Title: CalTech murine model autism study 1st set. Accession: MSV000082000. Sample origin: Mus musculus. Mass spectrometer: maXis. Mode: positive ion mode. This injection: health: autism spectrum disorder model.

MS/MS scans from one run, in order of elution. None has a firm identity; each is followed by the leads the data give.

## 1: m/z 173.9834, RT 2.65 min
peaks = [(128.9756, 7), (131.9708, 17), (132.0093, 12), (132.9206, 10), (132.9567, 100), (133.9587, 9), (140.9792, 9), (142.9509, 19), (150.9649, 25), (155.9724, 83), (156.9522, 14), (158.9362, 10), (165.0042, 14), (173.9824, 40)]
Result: Likely inorganic or metal-containing ion. (p = 0.80)

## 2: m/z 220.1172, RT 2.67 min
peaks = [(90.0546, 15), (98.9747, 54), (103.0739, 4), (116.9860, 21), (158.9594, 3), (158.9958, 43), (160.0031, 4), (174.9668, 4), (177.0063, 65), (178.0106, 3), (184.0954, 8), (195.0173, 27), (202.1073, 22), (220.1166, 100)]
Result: Composition C9H18NO5+; not identified further. Some main peaks are unassigned, so the spectrum may be mixed.

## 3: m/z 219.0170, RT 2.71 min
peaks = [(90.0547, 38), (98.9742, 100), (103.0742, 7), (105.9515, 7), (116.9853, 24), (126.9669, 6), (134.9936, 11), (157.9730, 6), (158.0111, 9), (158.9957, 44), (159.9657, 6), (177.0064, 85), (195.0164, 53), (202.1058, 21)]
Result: Likely metal adduct ion. (p = 0.79)

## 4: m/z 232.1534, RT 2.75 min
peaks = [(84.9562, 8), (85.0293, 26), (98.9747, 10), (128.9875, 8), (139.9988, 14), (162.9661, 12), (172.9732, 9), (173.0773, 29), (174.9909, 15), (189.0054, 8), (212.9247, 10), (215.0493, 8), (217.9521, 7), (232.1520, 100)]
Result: Best ion formula, uncertain: C11H22NO4+.

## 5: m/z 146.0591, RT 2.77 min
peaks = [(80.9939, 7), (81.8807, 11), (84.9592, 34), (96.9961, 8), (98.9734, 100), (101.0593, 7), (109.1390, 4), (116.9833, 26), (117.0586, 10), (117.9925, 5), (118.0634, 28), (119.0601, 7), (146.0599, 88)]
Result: Composition C9H8NO+; not identified further. This scan alone may not settle the call. Some main peaks are unassigned, so the spectrum may be mixed.

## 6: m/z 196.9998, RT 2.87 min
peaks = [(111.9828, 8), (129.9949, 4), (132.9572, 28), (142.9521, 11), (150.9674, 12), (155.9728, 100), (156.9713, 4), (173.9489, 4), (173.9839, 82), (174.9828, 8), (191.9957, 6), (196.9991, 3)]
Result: Likely inorganic or metal-containing ion. (p = 0.80)

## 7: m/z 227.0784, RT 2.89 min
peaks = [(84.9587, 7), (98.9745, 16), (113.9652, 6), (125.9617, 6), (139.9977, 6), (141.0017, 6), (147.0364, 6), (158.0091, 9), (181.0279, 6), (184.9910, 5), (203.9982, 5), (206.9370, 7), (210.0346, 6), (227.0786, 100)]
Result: Composition C11H12N2NaO2+; not identified further. This ion alone may not settle the call.

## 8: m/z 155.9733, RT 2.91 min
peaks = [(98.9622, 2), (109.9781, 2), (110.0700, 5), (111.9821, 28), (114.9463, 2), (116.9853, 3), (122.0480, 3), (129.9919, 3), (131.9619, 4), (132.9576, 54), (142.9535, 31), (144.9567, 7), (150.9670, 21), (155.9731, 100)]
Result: Likely inorganic or metal-containing ion. (p = 0.80)

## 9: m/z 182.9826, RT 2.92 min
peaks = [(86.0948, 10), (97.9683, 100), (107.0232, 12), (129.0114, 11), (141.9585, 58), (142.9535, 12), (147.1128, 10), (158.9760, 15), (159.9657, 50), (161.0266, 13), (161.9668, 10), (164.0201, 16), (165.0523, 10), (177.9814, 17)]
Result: Likely inorganic or metal-containing ion. This scan alone may not settle the call. (p = 0.59)

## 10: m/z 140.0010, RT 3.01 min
peaks = [(78.9844, 6, "CH3O2S+ (CH3NO2 lost)"), (92.0096, 8), (96.9968, 6), (98.9510, 9), (98.9736, 100, "H3O4S+ (C2H3N lost)"), (99.9737, 10), (101.0338, 6), (115.9420, 8), (116.9855, 26), (120.0093, 6), (120.9961, 13), (122.0727, 11), (129.0204, 8), (136.9914, 6)]
Result: Best ion formula, uncertain: C2H6NO4S+. This scan alone may not settle the call. (p = 0.74)

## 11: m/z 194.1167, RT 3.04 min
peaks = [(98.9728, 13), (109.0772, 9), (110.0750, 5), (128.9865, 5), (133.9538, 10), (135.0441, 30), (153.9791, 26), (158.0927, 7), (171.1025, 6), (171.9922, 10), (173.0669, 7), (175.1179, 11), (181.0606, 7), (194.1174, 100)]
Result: Best ion formula, uncertain: C11H16NO2+.

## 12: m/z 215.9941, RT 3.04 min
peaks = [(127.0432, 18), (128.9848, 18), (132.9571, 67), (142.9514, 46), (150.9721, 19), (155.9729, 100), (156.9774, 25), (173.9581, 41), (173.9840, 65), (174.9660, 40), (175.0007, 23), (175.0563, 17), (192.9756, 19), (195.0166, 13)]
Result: Likely inorganic or metal-containing ion. This scan alone may not settle the call. (p = 0.77)

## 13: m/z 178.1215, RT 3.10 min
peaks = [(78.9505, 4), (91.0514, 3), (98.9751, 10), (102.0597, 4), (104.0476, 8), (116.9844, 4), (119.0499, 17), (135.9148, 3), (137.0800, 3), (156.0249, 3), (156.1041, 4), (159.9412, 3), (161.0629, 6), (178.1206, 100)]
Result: Composition C11H16NO+; not identified further. This scan alone may not settle the call.

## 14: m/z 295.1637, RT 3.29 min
peaks = [(85.0269, 8, "C4H5O2+"), (86.0953, 100, "C5H12N+"), (87.1001, 7), (110.0669, 5), (120.0785, 6), (128.1033, 6), (136.0819, 7), (165.0526, 8, "C9H9O3+"), (174.0564, 5), (182.0783, 19), (249.1462, 6), (270.0113, 5), (281.7117, 5), (295.1658, 77, "C15H23N2O4+ (precursor)")]
Result: Likely formula C15H22N2O4 ([M+H]+, ion C15H23N2O4+). Likely class: Carboxylic acids and derivatives. (p = 0.83).
Possible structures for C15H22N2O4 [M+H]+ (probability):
- H-Leu-Tyr-OH, CC(C)CC(N)C(=O)NC(Cc1ccc(O)cc1)C(=O)O: 30%
- Ile-Tyr, CCC(C)C(N)C(=O)NC(Cc1ccc(O)cc1)C(=O)O: 15%
- not listed: 55%

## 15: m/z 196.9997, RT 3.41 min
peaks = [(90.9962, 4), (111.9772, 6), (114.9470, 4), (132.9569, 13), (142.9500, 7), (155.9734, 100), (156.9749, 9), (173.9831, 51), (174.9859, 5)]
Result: Likely inorganic or metal-containing ion. (p = 0.80)

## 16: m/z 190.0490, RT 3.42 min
peaks = [(98.9770, 2), (116.0426, 3), (119.0666, 2), (120.0820, 2), (137.9898, 2), (141.9444, 2), (144.0430, 33, "C9H6NO+ (CH2O2 lost)"), (145.0444, 2), (161.0300, 2), (162.0231, 2), (162.0540, 37, "C9H8NO2+ (CO lost)"), (172.0363, 6), (172.0654, 2), (190.0484, 100, "C10H8NO3+ (precursor)")]
Result: [M+H]+ of C10H7NO3; best candidate, uncertain: Kynurenic acid, O=C(O)c1cc(=O)c2ccccc2[nH]1. This scan alone may not settle the call. (p = 0.53).
Possible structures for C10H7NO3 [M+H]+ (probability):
- Kynurenic acid, O=C(O)c1cc(=O)c2ccccc2[nH]1: 53%
- 8-hydroxy-2-quinolinecarboxylic acid, O=C(O)c1ccc2cccc(O)c2n1: 10%
- not listed: 37%

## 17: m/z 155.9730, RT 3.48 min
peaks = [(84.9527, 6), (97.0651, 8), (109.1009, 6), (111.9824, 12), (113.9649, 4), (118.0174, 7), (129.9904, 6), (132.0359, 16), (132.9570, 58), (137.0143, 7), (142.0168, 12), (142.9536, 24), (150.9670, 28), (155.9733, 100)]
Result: Likely inorganic or metal-containing ion. (p = 0.80)

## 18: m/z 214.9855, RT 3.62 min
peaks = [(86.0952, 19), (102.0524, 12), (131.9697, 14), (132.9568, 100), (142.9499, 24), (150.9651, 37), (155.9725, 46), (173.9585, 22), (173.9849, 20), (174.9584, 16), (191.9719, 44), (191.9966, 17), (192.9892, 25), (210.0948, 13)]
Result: Likely inorganic or metal-containing ion. This scan alone may not settle the call. (p = 0.64)

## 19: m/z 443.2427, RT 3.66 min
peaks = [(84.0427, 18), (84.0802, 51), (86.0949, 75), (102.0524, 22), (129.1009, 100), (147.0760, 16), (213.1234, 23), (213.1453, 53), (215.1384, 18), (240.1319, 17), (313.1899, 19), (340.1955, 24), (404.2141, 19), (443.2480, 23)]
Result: By mass alone: 86.0949 C5H12N+, 84.0802 C5H10N+. Possible markers: 86.0949 (leucine or isoleucine immonium), 84.0802 (lysine or pipecolate immonium).

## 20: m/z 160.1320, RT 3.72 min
peaks = [(86.0956, 56, "C5H12N+ (C3H6O2 lost)"), (87.0928, 3), (98.9742, 11), (99.9719, 2), (116.9834, 5), (129.0537, 2), (134.9960, 3), (160.1329, 100, "C8H18NO2+ (precursor)")]
Result: Best ion formula, uncertain: C8H18NO2+. This scan alone may not settle the call. (p = 0.61)

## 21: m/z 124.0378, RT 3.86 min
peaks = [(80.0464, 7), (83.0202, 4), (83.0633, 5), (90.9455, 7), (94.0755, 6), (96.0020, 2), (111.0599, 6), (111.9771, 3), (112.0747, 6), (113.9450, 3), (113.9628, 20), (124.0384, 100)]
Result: Likely inorganic or metal-containing ion. This scan alone may not settle the call. (p = 0.61)

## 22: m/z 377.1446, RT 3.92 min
peaks = [(84.0809, 6, "C5H10N+"), (86.0954, 6, "C5H12N+"), (116.0700, 6, "C5H10NO2+"), (143.0271, 4), (150.0604, 5), (198.0638, 8, "C11H8N3O+"), (243.0857, 35), (244.0976, 4), (253.1771, 3), (300.1682, 3), (323.1195, 4, "C15H19N2O6+ (C2H2N2 lost)"), (359.1269, 4), (375.2214, 7), (377.1451, 100, "C17H21N4O6+ (precursor)")]
Result: [M+H]+ of C17H20N4O6; best candidate, uncertain: Riboflavin, Cc1cc2nc3c(=O)[nH]c(=O)nc-3n(CC(O)C(O)C(O)CO)c2cc1C. Likely class: Pteridines and derivatives. (p = 0.58).
Possible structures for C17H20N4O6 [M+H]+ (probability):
- Riboflavin, Cc1cc2nc3c(=O)[nH]c(=O)nc-3n(CC(O)C(O)C(O)CO)c2cc1C: 58%
- Cc1ccc2c(nc3c(=O)[nH]c(=O)nc-3n2CC(O)C(O)C(O)CO)c1C: 9%
- not listed: 33%

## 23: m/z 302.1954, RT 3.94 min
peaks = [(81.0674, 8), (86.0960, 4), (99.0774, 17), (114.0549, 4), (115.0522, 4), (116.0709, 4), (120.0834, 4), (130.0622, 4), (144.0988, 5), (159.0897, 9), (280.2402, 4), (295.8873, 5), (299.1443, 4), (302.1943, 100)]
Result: Best ion formula, uncertain: C15H28NO5+.

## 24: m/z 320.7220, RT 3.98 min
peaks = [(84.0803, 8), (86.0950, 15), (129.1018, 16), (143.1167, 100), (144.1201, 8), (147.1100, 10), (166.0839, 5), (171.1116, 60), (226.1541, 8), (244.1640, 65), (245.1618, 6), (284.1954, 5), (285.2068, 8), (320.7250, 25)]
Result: By mass alone: 86.0950 C5H12N+, 84.0803 C5H10N+. Possible markers: 86.0950 (leucine or isoleucine immonium).

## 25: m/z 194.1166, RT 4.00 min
peaks = [(120.0793, 100, "C8H10N+ (C3H6O2 lost)"), (121.0821, 11), (153.9764, 4), (177.0834, 3), (191.0399, 3), (194.1159, 67, "C11H16NO2+ (precursor)")]
Result: Likely formula C11H15NO2 ([M+H]+, ion C11H16NO2+). This scan alone may not settle the call. (p = 0.83)

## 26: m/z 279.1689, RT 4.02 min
peaks = [(86.0958, 100, "C5H12N+"), (87.0971, 3), (98.9748, 5), (120.0788, 4, "C8H10N+"), (158.9978, 4), (166.0869, 15), (261.1629, 5), (279.1698, 60, "C15H23N2O3+ (precursor)")]
Result: Tentatively H-Ile-Phe, CCC(C)C(N)C(=O)NC(Cc1ccccc1)C(=O)O or a related isomer (C15H22N2O3, [M+H]+). Likely class: Carboxylic acids and derivatives. (p = 0.70).
Possible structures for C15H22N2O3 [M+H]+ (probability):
- H-Ile-Phe, CCC(C)C(N)C(=O)NC(Cc1ccccc1)C(=O)O: 33%
- H-Leu-Phe-OH, CC(C)CC(N)C(=O)NC(Cc1ccccc1)C(=O)O: 22%
- not listed: 45%

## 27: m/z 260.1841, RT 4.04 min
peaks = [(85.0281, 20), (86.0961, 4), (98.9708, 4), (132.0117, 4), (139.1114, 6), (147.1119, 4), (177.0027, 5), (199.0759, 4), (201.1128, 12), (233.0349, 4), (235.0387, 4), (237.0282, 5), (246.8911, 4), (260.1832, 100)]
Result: Composition C13H26NO4+; not identified further. This scan alone may not settle the call.

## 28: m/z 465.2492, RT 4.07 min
peaks = [(86.0956, 24, "C5H12N+"), (127.0498, 41, "C5H7N2O2+"), (145.0579, 35), (173.0542, 58, "C6H9N2O4+"), (187.1054, 60, "C8H15N2O3+"), (215.1050, 40, "C14H15O2+"), (244.1642, 100, "C11H22N3O3+"), (265.1508, 21), (272.1263, 43, "C16H18NO3+"), (284.1203, 26), (379.2309, 34), (444.2850, 23), (459.2715, 40), (465.2483, 72, "C26H33N4O4+ (precursor)")]
Result: Best ion formula, uncertain: C26H33N4O4+. The call may need more than this one scan. (p = 0.56).
Possible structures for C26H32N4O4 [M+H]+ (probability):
- CCC(C)C(NC(=O)C(N)Cc1ccccc1)C(=O)NC(Cc1c[nH]c2ccccc12)C(=O)O: 22%
- not listed: 78%

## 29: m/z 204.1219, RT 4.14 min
peaks = [(86.0953, 21, "C5H12N+"), (132.0997, 18), (158.1163, 100, "C8H16NO2+ (CH2O2 lost)"), (159.1165, 7), (174.0484, 3), (186.1115, 16, "C9H16NO3+ (H2O lost)"), (188.0701, 4), (204.1223, 47, "C9H18NO4+ (precursor)")]
Result: Composition C9H18NO4+; not identified further. Likely class: Carboxylic acids and derivatives. This scan alone may not settle the call. (p = 0.97)
